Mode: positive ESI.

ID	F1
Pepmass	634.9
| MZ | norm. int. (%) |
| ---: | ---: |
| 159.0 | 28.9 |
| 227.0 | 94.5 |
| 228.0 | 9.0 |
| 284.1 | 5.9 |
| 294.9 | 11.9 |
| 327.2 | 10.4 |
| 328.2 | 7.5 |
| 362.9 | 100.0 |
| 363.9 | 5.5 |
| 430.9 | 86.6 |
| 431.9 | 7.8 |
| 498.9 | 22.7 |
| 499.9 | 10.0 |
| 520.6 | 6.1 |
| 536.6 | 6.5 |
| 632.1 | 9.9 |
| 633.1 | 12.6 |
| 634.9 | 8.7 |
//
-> Likely inorganic or metal-containing ion. This scan alone may not settle the call. tR 9.1 min.

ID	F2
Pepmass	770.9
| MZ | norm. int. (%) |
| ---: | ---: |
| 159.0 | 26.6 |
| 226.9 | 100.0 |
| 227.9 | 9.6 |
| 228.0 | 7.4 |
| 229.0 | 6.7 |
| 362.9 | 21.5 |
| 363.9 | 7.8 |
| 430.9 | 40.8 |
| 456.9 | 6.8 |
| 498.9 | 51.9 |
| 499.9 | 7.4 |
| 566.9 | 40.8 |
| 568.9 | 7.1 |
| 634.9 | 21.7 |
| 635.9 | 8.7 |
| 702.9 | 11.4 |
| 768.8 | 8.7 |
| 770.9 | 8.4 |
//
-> Reads as salt cluster ion (C11H7O18F6Na10+). This scan alone may not settle the call. tR 8.7 min.

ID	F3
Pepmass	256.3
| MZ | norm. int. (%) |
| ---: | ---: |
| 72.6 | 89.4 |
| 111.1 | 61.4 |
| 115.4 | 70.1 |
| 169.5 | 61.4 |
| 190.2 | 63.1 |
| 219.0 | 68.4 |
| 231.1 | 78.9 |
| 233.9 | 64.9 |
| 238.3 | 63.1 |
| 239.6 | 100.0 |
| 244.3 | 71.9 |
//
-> Tentative composition C16H34NO+. This scan alone may not settle the call. tR 6.4 min.

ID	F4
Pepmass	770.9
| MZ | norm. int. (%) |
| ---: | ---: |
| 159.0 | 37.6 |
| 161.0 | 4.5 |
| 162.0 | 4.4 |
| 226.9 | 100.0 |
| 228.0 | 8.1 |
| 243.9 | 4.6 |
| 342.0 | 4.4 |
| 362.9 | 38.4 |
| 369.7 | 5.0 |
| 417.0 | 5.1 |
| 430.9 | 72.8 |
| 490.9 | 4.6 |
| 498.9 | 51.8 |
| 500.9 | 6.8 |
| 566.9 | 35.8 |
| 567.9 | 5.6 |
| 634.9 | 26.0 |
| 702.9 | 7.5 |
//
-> Reads as salt cluster ion (C11H7O18F6Na10+). This scan alone may not settle the call. tR 10.3 min.

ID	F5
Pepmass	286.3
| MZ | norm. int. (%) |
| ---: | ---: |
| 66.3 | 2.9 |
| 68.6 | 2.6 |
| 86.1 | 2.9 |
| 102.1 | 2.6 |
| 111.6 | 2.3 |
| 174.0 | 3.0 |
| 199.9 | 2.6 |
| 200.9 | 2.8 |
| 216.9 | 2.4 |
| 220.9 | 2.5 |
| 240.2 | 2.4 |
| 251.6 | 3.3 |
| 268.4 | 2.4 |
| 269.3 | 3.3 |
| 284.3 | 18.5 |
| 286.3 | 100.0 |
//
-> Tentative composition C18H40NO+. This scan alone may not settle the call. tR 6.3 min.

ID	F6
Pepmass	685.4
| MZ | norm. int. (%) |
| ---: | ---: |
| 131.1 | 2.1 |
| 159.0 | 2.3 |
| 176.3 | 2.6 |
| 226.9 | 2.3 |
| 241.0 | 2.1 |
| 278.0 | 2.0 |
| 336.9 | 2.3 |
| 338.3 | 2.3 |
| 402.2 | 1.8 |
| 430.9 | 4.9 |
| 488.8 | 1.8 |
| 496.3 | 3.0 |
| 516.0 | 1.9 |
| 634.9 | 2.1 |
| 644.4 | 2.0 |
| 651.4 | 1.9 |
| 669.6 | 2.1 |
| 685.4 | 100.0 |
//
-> Tentative composition C42H63NaO4P+. Another ion of the same compound would help confirm this. tR 10.2 min.

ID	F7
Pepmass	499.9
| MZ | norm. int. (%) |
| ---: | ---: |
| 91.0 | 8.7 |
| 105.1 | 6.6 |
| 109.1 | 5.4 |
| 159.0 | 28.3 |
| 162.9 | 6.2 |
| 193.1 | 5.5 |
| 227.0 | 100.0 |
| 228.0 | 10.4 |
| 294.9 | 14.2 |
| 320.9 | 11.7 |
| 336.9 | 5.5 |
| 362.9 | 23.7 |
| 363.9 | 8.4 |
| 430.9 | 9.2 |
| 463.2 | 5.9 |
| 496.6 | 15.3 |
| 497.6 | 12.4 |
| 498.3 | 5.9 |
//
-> Likely inorganic or metal-containing ion. This scan alone may not settle the call. tR 8.6 min.

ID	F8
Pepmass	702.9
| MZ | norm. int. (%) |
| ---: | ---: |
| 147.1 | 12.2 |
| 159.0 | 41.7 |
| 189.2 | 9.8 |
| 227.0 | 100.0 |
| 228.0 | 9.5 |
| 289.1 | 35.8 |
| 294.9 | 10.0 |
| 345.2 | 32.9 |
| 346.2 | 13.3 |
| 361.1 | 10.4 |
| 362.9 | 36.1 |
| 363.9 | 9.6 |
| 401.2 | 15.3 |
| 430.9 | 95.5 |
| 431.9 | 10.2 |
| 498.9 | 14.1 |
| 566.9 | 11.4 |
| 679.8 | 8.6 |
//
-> Reads as salt cluster ion (C10H6O16F6Na9+). This scan alone may not settle the call. tR 9.5 min.

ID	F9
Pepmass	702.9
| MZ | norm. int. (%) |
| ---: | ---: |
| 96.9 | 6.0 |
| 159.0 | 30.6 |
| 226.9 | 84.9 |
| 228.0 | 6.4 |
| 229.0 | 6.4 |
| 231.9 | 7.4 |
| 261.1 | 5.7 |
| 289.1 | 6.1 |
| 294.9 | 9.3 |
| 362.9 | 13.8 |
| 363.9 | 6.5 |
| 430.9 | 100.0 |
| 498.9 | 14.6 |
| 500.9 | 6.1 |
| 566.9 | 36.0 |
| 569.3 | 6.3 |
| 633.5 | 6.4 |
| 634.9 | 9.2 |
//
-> Reads as salt cluster ion (C10H6O16F6Na9+). This scan alone may not settle the call. tR 8.7 min.

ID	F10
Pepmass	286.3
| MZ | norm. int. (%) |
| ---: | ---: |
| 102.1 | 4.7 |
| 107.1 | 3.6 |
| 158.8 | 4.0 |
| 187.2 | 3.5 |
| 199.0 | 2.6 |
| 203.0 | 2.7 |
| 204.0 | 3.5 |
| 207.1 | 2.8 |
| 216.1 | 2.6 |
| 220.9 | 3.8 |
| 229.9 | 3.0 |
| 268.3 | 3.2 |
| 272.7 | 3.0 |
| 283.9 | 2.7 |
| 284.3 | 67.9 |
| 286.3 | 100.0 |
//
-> Tentative composition C18H40NO+. This scan alone may not settle the call. tR 6.3 min.

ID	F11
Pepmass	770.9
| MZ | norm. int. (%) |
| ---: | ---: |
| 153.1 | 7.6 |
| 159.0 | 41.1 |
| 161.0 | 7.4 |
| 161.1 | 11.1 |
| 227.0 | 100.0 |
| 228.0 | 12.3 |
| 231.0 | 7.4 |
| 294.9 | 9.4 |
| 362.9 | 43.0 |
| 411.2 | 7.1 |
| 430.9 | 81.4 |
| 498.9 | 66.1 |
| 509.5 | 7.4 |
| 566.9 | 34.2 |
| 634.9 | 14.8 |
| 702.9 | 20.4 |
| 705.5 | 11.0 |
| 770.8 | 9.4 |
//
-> Reads as salt cluster ion (C11H7O18F6Na10+). This scan alone may not settle the call. tR 9.2 min.

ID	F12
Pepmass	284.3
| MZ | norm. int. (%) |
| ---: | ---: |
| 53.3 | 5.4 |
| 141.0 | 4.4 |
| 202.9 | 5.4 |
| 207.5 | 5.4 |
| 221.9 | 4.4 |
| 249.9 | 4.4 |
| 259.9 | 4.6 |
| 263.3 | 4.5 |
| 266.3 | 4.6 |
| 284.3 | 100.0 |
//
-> Tentative composition C18H38NO+. This scan alone may not settle the call. tR 7.9 min.

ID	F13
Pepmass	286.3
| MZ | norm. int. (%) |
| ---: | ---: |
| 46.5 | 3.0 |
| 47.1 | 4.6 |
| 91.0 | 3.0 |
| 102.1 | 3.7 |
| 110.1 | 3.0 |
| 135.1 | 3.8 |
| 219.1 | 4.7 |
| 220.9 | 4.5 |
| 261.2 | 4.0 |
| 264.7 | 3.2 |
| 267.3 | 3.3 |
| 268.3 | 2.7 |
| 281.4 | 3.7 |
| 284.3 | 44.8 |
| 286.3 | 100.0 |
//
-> Tentative composition C18H40NO+. This scan alone may not settle the call. tR 6.2 min.

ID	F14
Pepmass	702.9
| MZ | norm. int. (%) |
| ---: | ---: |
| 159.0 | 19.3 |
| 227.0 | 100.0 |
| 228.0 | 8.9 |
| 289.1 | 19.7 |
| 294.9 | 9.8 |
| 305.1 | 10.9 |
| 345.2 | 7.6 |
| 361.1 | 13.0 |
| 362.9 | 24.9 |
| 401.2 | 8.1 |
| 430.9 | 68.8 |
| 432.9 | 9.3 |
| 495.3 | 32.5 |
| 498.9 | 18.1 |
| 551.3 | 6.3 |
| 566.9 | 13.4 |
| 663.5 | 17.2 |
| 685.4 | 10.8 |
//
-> Reads as salt cluster ion (C10H6O16F6Na9+). This scan alone may not settle the call. tR 9.8 min.

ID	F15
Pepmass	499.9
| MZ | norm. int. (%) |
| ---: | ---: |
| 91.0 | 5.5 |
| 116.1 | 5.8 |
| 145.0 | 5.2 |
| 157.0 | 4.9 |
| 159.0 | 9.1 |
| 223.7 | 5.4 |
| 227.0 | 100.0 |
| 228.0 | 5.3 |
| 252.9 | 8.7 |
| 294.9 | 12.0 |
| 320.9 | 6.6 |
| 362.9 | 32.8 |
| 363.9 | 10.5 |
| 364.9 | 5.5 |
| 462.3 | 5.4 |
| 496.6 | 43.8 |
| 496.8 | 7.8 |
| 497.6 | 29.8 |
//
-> Likely inorganic or metal-containing ion. This scan alone may not settle the call. tR 9.2 min.

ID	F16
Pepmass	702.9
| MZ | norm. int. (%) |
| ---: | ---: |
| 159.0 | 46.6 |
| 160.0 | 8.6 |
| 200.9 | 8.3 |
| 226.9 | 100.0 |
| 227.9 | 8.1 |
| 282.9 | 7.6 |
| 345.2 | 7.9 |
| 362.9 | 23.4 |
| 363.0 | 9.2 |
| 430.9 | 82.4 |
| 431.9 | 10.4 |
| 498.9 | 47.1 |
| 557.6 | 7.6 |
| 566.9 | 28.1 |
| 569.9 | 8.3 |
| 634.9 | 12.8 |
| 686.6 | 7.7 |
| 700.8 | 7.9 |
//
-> Reads as salt cluster ion (C10H6O16F6Na9+). This scan alone may not settle the call. tR 9.2 min.

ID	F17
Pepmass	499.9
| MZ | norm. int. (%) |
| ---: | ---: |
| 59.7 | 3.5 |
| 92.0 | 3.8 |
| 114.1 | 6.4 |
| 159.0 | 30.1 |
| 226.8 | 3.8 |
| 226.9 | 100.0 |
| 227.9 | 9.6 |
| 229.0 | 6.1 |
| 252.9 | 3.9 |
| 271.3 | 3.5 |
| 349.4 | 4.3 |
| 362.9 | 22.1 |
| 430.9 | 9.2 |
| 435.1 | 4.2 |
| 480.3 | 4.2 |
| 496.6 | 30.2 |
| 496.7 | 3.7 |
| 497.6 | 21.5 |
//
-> Likely inorganic or metal-containing ion. This scan alone may not settle the call. tR 9.3 min.

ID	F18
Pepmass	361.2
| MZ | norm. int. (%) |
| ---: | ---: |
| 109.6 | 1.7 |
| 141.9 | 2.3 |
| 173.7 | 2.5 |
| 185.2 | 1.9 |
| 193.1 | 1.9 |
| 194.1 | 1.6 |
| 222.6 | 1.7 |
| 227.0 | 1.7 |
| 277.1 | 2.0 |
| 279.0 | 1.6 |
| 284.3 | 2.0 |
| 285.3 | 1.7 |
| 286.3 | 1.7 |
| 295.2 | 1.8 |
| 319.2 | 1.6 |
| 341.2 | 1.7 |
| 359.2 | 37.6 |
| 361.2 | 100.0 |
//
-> Tentative composition C22H33O4+. This scan alone may not settle the call. tR 4.6 min.

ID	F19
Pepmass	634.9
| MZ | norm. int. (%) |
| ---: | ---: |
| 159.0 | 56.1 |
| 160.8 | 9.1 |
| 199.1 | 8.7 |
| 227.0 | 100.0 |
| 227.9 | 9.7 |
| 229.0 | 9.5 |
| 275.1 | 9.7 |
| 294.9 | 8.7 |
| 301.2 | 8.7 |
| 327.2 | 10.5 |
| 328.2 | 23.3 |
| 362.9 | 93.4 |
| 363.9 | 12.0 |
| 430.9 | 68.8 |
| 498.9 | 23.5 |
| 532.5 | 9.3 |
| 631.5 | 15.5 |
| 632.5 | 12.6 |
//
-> Likely inorganic or metal-containing ion. This scan alone may not settle the call. tR 9.0 min.

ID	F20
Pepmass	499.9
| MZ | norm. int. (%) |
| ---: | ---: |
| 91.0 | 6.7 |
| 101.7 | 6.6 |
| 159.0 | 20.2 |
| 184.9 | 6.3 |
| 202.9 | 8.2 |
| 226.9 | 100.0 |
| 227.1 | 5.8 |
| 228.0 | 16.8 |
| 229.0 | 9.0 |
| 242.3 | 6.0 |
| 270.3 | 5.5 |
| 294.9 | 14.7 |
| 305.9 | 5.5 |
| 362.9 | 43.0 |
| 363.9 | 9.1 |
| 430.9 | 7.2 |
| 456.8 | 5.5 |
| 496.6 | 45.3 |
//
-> Likely inorganic or metal-containing ion. This scan alone may not settle the call. tR 9.1 min.

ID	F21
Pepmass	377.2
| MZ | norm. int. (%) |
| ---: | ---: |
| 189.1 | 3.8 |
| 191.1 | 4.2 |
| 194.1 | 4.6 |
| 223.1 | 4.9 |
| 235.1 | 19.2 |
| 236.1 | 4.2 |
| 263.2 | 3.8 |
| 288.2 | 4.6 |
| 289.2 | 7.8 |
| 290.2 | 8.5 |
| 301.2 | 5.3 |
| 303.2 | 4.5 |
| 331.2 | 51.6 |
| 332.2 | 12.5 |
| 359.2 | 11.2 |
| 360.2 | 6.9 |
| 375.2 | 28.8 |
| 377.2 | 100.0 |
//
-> Tentative composition C20H34NaO5+. This scan alone may not settle the call. tR 4.0 min.
Candidates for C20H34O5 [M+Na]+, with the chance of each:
- dinoprost, CCCCCC(O)C=CC1C(O)CC(O)C1CC=CCCCC(=O)O (0.06)
- 6-beta-Prostaglandin I1, CCCCCC(O)C=CC1C(O)CC2OC(CCCCC(=O)O)CC21 (0.04)
- 13,14-dihydro-15-keto-PGF2alpha (LMFA03010027), CCCCCC(=O)CCC1C(O)CC(O)C1CC=CCCCC(=O)O (0.04)
- PGD1, CCCCCC(O)C=CC1C(=O)CC(O)C1CCCCCCC(=O)O (0.03)
- something else (0.83)

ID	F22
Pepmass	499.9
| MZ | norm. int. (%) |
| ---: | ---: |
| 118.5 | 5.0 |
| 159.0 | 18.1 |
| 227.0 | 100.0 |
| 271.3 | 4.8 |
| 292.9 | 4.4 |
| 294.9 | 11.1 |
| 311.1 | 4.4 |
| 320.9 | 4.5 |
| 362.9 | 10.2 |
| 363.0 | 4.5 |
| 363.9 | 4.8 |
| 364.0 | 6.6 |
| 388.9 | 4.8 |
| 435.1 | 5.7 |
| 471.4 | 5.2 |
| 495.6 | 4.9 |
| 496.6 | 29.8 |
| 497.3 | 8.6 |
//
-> Likely inorganic or metal-containing ion. This scan alone may not settle the call. tR 8.5 min.

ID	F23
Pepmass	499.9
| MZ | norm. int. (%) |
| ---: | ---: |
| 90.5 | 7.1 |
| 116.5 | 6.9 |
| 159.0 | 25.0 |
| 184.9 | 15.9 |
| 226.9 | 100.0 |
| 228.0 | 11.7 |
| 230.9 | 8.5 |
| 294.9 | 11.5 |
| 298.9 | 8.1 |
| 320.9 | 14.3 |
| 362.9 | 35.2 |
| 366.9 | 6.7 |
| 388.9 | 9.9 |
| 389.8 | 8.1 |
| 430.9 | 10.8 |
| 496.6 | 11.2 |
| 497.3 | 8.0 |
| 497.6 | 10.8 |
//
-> Likely inorganic or metal-containing ion. This scan alone may not settle the call. tR 8.1 min.

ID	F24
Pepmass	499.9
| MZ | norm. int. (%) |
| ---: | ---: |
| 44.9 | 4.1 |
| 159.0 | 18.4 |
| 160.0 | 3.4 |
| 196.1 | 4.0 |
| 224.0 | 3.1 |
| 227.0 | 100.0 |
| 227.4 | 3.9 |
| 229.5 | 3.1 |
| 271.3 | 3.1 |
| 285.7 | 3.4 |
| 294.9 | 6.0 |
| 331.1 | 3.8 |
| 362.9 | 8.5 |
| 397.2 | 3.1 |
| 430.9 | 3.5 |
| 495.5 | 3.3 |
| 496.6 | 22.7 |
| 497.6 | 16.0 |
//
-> Likely inorganic or metal-containing ion. This scan alone may not settle the call. tR 10.2 min.

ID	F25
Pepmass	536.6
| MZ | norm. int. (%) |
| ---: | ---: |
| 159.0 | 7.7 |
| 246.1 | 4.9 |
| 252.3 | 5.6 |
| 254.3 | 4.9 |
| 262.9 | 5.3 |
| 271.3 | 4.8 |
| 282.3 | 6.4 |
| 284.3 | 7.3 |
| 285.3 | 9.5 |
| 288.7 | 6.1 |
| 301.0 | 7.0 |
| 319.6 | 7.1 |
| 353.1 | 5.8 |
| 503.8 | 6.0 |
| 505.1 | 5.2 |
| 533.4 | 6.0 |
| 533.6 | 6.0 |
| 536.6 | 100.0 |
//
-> Tentative composition C36H74NO+. This spectrum alone may not be enough to confirm it. tR 10.2 min.

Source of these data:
Species: Cyanobacteria
Acquired on: maXis
Preparation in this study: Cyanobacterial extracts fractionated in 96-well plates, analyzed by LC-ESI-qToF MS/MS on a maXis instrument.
Method: LC-ESI-qToF MS/MS, maXis
Project: Cyanobacteria
